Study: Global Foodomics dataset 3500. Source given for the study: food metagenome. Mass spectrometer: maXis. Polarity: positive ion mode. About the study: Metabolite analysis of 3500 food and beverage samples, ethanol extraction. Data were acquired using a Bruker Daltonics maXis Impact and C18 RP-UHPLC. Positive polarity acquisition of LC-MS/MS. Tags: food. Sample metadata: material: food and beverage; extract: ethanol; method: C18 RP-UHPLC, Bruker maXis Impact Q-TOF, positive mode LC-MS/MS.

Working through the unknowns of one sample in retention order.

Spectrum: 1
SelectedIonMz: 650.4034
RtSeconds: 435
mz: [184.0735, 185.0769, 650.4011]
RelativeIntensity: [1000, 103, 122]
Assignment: Tentative composition C32H61NO10P+. Confidence 0.72.

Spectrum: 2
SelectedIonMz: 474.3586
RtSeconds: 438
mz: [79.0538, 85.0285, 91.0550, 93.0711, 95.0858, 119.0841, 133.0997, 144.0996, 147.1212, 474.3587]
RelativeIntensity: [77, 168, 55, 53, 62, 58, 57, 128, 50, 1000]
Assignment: Composition C29H48NO4+; not identified further. A better scan would help confirm this.

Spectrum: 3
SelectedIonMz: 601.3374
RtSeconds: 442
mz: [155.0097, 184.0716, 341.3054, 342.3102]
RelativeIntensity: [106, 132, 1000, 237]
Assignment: Likely the lipid LPI 18:0 (C27H53O12P, [M+H]+). Confidence 0.80.
Peaks:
  155.0097 C3H8O5P+
  341.3054 C21H41O3+
